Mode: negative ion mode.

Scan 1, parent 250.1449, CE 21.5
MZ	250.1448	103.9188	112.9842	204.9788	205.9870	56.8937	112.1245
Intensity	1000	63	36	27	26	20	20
Reads as inorganic or metal-containing ion. Estimated probability 0.80. RT 6.3 min.

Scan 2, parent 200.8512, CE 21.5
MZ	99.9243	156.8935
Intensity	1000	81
Reads as inorganic or metal-containing ion. A better scan would help confirm this. Estimated probability 0.78. The spectrum may be mixed. RT 6.5 min.

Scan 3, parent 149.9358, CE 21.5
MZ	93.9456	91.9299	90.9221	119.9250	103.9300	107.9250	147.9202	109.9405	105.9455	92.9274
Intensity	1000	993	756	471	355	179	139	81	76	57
Reads as inorganic or metal-containing ion. Estimated probability 0.80. RT 6.5 min.

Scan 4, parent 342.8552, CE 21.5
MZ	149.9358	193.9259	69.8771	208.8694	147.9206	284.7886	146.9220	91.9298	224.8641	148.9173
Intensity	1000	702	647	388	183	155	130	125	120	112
Reads as inorganic or metal-containing ion. Estimated probability 0.80. RT 6.4 min.

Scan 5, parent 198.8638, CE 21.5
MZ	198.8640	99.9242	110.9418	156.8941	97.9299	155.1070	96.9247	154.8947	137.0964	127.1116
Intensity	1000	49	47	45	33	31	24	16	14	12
Reads as inorganic or metal-containing ion. Estimated probability 0.80. The spectrum may be mixed. RT 6.4 min.

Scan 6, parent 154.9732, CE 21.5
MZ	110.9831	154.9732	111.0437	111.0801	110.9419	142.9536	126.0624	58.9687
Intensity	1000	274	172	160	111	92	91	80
Reads as inorganic or metal-containing ion. Estimated probability 0.80. RT 6.4 min.

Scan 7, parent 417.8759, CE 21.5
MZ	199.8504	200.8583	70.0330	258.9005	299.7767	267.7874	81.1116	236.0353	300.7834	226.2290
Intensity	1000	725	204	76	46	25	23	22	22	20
Reads as inorganic or metal-containing ion. Estimated probability 0.80. RT 6.4 min.

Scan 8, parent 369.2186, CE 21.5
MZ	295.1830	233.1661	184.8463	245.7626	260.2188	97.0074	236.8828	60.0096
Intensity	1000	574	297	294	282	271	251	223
Best ion formula, uncertain: C22H29N2O3-. A better scan would help confirm this. RT 6.4 min.

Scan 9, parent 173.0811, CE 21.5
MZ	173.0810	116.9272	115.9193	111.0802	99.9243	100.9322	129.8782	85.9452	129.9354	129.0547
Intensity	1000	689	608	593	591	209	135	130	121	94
Reads as inorganic or metal-containing ion. Estimated probability 0.80. RT 6.4 min.

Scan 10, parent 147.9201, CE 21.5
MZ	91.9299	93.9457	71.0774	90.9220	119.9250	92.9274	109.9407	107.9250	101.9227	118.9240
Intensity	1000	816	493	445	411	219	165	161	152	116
Reads as inorganic or metal-containing ion. Estimated probability 0.80. RT 6.5 min.

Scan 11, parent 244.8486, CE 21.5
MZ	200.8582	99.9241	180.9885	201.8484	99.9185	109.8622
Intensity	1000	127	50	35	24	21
Reads as inorganic or metal-containing ion. A better scan would help confirm this. Estimated probability 0.78. RT 6.5 min.

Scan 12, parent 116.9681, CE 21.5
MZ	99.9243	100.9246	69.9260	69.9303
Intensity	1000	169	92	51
Reads as inorganic or metal-containing ion. Estimated probability 0.80. The spectrum may be mixed. RT 6.3 min.

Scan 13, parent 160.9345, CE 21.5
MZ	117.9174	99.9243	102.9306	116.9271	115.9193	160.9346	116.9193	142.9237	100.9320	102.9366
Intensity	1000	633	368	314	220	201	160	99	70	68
Reads as inorganic or metal-containing ion. Estimated probability 0.80. The spectrum may be mixed. RT 6.3 min.

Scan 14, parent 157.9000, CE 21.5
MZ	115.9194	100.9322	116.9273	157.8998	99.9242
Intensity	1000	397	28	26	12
Reads as inorganic or metal-containing ion. Estimated probability 0.80. RT 6.4 min.

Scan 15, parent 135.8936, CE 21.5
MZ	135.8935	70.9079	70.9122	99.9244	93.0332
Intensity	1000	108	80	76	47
Reads as inorganic or metal-containing ion. Estimated probability 0.80. RT 6.4 min.

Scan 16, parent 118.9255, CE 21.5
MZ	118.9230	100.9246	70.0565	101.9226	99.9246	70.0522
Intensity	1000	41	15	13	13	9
Reads as inorganic or metal-containing ion. Estimated probability 0.80. RT 6.4 min.

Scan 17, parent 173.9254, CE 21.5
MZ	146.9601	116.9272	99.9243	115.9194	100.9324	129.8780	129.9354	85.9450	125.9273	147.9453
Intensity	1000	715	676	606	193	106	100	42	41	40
Reads as inorganic or metal-containing ion. Estimated probability 0.80. RT 6.3 min.

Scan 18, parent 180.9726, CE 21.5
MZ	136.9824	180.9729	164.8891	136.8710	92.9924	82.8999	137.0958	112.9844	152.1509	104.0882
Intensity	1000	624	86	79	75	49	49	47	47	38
Reads as inorganic or metal-containing ion. Estimated probability 0.80. RT 6.4 min.

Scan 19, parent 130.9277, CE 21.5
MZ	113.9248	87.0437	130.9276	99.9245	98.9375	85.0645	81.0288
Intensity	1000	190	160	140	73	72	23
Reads as inorganic or metal-containing ion. Estimated probability 0.80. RT 6.5 min.

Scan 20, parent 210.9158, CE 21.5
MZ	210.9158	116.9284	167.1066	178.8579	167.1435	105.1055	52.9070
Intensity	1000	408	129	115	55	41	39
Reads as inorganic or metal-containing ion. Estimated probability 0.80. RT 6.5 min.

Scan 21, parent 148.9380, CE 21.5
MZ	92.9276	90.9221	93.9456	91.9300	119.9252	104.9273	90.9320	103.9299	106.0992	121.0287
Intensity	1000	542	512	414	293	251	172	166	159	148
Reads as inorganic or metal-containing ion. Estimated probability 0.80. The spectrum may be mixed. RT 6.4 min.

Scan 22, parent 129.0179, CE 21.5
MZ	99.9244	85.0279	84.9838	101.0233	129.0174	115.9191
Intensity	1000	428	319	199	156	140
Reads as inorganic or metal-containing ion. Estimated probability 0.80. The spectrum may be mixed. RT 6.5 min.

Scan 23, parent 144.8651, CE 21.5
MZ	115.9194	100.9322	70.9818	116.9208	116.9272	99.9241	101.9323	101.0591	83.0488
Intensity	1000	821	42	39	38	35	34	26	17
Reads as inorganic or metal-containing ion. Estimated probability 0.80. The spectrum may be mixed. RT 6.4 min.

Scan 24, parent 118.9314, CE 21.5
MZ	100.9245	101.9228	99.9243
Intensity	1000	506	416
Reads as inorganic or metal-containing ion. Estimated probability 0.80. The spectrum may be mixed. RT 6.4 min.

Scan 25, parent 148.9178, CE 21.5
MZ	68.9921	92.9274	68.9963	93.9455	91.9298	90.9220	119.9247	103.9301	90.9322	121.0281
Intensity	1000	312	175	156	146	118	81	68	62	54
Reads as inorganic or metal-containing ion. Estimated probability 0.80. RT 6.4 min.

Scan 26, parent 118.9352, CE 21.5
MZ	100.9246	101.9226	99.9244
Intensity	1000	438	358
Reads as inorganic or metal-containing ion. A better scan would help confirm this. Estimated probability 0.78. The spectrum may be mixed. RT 6.4 min.

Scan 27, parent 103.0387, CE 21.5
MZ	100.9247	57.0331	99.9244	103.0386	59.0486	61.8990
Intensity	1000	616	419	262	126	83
Mass differences fit CH2O2 to 57.0331. No formula scored well. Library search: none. The spectrum may be mixed. RT 6.4 min.

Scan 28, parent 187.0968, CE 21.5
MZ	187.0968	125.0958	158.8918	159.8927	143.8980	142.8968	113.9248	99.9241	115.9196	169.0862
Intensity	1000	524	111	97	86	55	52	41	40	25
Reads as inorganic or metal-containing ion. A better scan would help confirm this. Estimated probability 0.78. RT 6.5 min.

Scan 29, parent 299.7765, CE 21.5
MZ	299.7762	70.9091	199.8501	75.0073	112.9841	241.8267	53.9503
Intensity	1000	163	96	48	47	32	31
Reads as inorganic or metal-containing ion. Estimated probability 0.80. RT 6.3 min.

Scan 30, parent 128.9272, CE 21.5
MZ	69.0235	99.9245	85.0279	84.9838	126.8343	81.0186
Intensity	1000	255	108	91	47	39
Reads as inorganic or metal-containing ion. A better scan would help confirm this. Estimated probability 0.78. The spectrum may be mixed. RT 6.5 min.

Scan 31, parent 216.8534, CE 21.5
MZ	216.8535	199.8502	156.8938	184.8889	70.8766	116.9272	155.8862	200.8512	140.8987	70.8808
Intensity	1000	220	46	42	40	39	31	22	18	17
Reads as inorganic or metal-containing ion. Estimated probability 0.80. RT 6.4 min.

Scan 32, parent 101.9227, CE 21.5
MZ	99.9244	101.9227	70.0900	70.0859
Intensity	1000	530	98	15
Reads as inorganic or metal-containing ion. A better scan would help confirm this. Estimated probability 0.78. The spectrum may be mixed. RT 6.5 min.

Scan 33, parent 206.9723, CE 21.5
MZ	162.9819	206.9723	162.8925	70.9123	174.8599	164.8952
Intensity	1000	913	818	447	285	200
Reads as inorganic or metal-containing ion. Estimated probability 0.80. The spectrum may be mixed. RT 6.4 min.

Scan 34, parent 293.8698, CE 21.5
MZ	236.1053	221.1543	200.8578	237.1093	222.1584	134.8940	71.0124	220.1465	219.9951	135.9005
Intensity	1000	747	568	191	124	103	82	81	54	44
Reads as inorganic or metal-containing ion. Estimated probability 0.80. The spectrum may be mixed. RT 6.4 min.

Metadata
Organism or sample type: Solanum lycopersicum
Mass spectrometer: Thermo Q Exactive Plus Orbitrap
Sample metadata: method: C30 reversed phase, negative mode; treatment: control (no waterlogging); strain: Moneymaker; extract: isopropanol/chloroform/methanol lipid extraction; material: roots; chromatography: Reversed phase; Thermo Accucore C30 (150 x 2.1mm,2.6um)
Dataset: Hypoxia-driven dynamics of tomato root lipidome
